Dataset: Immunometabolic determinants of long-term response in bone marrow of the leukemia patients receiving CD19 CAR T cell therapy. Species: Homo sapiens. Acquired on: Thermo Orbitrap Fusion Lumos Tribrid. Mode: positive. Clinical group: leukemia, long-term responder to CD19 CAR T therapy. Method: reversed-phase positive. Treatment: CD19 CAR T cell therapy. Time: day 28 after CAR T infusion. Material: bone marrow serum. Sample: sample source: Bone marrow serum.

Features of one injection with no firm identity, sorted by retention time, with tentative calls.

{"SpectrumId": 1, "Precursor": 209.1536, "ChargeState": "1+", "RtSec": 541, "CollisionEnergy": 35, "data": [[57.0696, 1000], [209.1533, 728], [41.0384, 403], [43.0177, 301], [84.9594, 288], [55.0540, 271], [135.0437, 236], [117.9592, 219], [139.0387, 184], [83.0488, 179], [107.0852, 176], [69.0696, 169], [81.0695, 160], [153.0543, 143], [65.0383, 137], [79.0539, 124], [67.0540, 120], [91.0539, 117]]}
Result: Likely formula C13H20O2 ([M+H]+, ion C13H21O2+).
Assigned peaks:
209.1533 C13H21O2+ precursor
107.0852 C8H11+
91.0539 C7H7+
83.0488 C5H7O+
81.0695 C6H9+
79.0539 C6H7+
69.0696 C5H9+
67.0540 C5H7+
65.0383 C5H5+
57.0696 C4H9+
55.0540 C4H7+
43.0177 C2H3O+
41.0384 C3H5+

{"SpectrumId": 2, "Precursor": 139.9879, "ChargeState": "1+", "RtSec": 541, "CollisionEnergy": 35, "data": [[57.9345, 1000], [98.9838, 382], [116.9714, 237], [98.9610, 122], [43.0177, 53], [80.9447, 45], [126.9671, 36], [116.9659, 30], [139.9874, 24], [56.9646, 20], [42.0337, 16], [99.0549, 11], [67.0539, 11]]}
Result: Reads as inorganic or metal-containing ion. This scan alone may not settle the call.

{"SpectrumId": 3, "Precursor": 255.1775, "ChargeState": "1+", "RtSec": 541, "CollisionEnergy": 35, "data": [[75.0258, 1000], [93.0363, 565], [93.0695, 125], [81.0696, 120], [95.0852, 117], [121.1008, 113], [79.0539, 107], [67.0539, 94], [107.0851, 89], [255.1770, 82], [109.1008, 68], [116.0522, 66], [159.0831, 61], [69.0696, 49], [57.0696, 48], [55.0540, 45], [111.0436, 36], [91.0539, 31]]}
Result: Candidate ion formulas, none certain: C15H27OS+ 0.45. Small ions: 121.1008 C9H13+, 109.1008 C8H13+, 107.0851 C8H11+, 95.0852 C7H11+, 93.0695 C7H9+, 81.0696 C6H9+, 79.0539 C6H7+, 67.0539 C5H7+.

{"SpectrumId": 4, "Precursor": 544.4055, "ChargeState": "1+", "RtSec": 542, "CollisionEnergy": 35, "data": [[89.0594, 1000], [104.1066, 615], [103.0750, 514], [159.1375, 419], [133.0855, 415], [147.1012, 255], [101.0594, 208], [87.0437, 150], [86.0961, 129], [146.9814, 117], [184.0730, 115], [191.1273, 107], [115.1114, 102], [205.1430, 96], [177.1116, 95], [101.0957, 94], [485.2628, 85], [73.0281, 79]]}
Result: Ion formula probably C26H58NO10+.
Assigned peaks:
205.1430 C10H21O4+
191.1273 C9H19O4+
184.0730 C9H12O4+•
177.1116 C8H17O4+
159.1375 C9H19O2+
147.1012 C7H15O3+
133.0855 C6H13O3+
115.1114 C7H15O+
103.0750 C5H11O2+
101.0957 C6H13O+
101.0594 C5H9O2+
89.0594 C4H9O2+
87.0437 C4H7O2+
73.0281 C3H5O2+

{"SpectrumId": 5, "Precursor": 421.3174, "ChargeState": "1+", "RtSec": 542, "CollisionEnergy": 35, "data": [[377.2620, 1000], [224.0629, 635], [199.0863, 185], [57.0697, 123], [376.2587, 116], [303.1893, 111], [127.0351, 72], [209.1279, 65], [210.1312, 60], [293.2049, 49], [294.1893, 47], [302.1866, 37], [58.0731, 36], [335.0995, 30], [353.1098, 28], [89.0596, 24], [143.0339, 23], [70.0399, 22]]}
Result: Losses from the precursor: C2H7N to 376.2587. Small ions: 57.0697 C4H9+.

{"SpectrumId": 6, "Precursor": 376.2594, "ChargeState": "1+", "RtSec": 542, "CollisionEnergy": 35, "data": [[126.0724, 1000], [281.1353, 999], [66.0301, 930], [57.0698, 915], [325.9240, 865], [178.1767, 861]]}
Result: Ion formula probably C21H34N3O3+. Another ion of the same compound would help confirm this. Some main peaks are unassigned, so the spectrum may be mixed.

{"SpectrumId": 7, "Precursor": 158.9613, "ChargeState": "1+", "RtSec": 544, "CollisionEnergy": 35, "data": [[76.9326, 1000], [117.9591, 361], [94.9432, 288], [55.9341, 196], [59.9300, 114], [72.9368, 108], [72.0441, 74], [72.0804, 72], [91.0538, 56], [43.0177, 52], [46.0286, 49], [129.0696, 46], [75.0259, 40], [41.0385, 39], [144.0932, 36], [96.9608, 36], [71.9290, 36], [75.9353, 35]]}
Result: No annotation.

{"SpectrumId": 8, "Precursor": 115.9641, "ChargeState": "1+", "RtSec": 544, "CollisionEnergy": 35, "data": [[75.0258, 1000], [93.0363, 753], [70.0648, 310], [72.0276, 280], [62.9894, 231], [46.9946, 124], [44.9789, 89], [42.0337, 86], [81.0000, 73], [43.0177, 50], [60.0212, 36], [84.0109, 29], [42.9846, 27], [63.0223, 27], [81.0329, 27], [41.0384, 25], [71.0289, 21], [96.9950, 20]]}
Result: No annotation.

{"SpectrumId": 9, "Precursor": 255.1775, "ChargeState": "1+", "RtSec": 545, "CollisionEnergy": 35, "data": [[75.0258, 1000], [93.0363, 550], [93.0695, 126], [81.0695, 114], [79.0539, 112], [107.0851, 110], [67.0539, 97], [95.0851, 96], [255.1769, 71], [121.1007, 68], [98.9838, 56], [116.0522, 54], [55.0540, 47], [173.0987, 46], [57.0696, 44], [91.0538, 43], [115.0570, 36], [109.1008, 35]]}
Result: Candidate ion formulas, none certain: C15H27OS+ 0.65. Under C15H27OS+: assigned ions: 173.0987 C9H17OS+, 121.1007 C9H13+, 107.0851 C8H11+, 95.0851 C7H11+, 93.0695 C7H9+, 93.0363 C3H9OS+, 91.0538 C7H7+, 81.0695 C6H9+, 79.0539 C6H7+, 75.0258 C3H7S+, 67.0539 C5H7+, 57.0696 C4H9+, 55.0540 C4H7+.

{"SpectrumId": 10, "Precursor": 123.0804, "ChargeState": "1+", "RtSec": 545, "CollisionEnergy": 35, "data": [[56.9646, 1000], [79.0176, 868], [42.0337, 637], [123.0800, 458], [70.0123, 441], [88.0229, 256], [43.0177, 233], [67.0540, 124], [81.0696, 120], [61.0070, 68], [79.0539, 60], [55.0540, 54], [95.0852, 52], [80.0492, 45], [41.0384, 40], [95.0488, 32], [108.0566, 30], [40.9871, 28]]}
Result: Likely formula C8H10O ([M+H]+, ion C8H11O+). Some main peaks are unassigned, so the spectrum may be mixed.

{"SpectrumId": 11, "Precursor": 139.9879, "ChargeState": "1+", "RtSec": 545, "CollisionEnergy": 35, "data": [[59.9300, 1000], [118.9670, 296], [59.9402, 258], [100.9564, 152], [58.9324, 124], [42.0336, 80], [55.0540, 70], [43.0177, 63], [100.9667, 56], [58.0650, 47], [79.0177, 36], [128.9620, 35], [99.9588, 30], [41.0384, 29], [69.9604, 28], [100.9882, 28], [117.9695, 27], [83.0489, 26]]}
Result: Reads as inorganic or metal-containing ion.

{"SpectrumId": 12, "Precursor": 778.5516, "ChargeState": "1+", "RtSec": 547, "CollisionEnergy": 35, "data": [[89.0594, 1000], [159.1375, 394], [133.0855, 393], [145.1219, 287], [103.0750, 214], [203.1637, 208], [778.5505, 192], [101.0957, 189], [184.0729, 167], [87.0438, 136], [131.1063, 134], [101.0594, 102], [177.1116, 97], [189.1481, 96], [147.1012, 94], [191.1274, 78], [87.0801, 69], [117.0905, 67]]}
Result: Small ions: 159.1375 C9H19O2+, 147.1012 C7H15O3+, 145.1219 C8H17O2+, 133.0855 C6H13O3+, 131.1063 C7H15O2+, 117.0905 C6H13O2+, 103.0750 C5H11O2+, 101.0957 C6H13O+, 101.0594 C5H9O2+, 89.0594 C4H9O2+, 87.0801 C5H11O+, 87.0438 C4H7O2+. Commonly read as 133.0855 (polyethylene glycol unit), 89.0594 (polyethylene glycol unit), though other structures fit.

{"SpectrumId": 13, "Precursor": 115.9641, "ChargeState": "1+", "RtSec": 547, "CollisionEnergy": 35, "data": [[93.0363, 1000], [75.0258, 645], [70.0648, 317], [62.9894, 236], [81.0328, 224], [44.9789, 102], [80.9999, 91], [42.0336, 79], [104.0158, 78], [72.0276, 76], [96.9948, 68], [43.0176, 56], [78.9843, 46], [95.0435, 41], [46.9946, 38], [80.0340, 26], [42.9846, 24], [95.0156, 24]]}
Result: Not annotated.

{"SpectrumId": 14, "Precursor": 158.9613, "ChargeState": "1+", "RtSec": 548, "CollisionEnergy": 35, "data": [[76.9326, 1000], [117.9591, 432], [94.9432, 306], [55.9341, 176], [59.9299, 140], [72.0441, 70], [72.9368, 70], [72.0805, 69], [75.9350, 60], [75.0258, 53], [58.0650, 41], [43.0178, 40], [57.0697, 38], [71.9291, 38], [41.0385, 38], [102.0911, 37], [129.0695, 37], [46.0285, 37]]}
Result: Unassigned.

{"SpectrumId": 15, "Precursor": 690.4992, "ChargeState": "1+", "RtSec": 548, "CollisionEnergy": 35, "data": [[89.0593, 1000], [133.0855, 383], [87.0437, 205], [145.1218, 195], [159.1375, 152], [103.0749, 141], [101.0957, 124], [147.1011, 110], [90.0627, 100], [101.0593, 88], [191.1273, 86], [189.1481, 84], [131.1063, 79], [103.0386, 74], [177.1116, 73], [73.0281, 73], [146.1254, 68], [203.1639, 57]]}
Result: Likely formula C33H68O13 ([M+NH4]+, ion C33H72NO13+). Likely class: Organooxygen compounds.
Assigned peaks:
203.1639 C11H23O3+
191.1273 C9H19O4+
189.1481 C10H21O3+
177.1116 C8H17O4+
159.1375 C9H19O2+
147.1011 C7H15O3+
145.1218 C8H17O2+
133.0855 C6H13O3+
131.1063 C7H15O2+
103.0749 C5H11O2+
103.0386 C4H7O3+
101.0957 C6H13O+
101.0593 C5H9O2+
89.0593 C4H9O2+
87.0437 C4H7O2+
73.0281 C3H5O2+

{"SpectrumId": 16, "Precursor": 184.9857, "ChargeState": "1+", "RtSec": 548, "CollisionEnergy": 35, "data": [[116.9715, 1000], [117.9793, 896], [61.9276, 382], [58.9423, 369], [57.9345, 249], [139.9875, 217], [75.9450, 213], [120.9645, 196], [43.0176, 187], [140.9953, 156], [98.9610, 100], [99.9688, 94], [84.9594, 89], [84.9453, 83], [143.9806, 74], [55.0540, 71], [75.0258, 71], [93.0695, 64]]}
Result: Reads as inorganic or metal-containing ion.

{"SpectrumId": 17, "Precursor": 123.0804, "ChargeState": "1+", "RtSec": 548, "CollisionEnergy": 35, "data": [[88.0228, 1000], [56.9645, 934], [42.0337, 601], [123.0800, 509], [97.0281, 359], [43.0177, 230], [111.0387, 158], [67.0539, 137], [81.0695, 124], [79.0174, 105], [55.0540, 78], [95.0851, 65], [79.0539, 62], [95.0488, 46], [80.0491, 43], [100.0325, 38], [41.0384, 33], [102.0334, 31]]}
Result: Likely formula C8H10O ([M+H]+, ion C8H11O+). Some main peaks are unassigned, so the spectrum may be mixed.

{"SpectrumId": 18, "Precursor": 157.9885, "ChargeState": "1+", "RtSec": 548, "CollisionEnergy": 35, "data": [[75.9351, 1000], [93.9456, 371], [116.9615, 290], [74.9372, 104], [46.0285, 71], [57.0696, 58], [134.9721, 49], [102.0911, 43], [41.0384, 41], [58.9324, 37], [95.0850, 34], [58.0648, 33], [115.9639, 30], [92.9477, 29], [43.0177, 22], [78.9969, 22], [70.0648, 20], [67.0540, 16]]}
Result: Reads as inorganic or metal-containing ion.

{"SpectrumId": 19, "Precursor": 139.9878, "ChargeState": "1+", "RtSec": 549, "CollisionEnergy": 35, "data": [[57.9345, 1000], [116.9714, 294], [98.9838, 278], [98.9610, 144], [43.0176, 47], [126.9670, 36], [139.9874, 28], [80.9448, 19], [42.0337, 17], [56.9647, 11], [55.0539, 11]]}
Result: Reads as inorganic or metal-containing ion.

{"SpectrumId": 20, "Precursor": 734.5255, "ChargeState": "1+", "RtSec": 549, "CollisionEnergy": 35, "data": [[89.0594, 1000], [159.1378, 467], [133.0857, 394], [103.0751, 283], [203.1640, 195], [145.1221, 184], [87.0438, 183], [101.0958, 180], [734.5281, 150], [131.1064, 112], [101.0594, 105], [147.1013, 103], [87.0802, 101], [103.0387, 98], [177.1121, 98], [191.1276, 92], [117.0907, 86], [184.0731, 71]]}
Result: Ion formula probably C35H76NO14+.
Assigned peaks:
734.5281 C35H76NO14+ precursor
203.1640 C11H23O3+
191.1276 C9H19O4+
177.1121 C8H17O4+
159.1378 C9H19O2+
147.1013 C7H15O3+
145.1221 C8H17O2+
133.0857 C6H13O3+
131.1064 C7H15O2+
117.0907 C6H13O2+
103.0751 C5H11O2+
103.0387 C4H7O3+
101.0958 C6H13O+
101.0594 C5H9O2+
89.0594 C4H9O2+
87.0802 C5H11O+
87.0438 C4H7O2+

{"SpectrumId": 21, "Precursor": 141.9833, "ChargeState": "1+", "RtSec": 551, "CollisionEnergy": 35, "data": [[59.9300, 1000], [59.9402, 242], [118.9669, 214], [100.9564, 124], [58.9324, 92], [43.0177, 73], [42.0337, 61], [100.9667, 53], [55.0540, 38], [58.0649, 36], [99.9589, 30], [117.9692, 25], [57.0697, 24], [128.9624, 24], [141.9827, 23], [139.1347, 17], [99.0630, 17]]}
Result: Reads as inorganic or metal-containing ion.

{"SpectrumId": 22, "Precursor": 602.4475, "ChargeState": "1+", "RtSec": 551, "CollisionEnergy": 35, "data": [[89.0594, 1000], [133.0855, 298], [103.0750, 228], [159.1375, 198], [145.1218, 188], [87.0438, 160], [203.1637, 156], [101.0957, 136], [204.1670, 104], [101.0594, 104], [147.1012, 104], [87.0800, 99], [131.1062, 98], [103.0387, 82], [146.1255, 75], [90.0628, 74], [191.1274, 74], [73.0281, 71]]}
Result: Likely formula C29H60O11 ([M+NH4]+, ion C29H64NO11+). Likely class: Organooxygen compounds.
Assigned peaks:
203.1637 C11H23O3+
191.1274 C9H19O4+
159.1375 C9H19O2+
147.1012 C7H15O3+
145.1218 C8H17O2+
133.0855 C6H13O3+
131.1062 C7H15O2+
103.0750 C5H11O2+
103.0387 C4H7O3+
101.0957 C6H13O+
101.0594 C5H9O2+
89.0594 C4H9O2+
87.0800 C5H11O+
87.0438 C4H7O2+
73.0281 C3H5O2+

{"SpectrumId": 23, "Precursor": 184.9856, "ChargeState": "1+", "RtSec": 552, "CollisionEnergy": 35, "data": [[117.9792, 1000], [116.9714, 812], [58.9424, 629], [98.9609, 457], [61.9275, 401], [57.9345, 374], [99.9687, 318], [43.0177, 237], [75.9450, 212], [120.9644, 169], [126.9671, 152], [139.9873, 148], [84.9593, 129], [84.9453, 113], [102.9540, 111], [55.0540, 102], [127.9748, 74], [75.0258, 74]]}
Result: Reads as inorganic or metal-containing ion.

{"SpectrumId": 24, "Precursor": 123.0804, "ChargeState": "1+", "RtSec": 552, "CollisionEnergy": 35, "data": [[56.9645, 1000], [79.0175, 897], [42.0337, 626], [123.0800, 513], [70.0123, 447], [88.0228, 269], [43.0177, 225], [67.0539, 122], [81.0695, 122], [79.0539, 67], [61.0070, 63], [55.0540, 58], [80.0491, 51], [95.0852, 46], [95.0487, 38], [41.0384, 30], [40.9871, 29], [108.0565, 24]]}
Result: Likely formula C8H10O ([M+H]+, ion C8H11O+). Some main peaks are unassigned, so the spectrum may be mixed.

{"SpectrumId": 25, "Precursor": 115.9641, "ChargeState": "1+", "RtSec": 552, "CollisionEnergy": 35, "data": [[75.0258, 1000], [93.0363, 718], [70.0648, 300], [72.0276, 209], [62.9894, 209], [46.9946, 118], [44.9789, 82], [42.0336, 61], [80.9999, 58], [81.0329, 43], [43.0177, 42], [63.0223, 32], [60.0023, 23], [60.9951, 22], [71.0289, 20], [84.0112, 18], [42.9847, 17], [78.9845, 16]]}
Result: No confident match or formula.
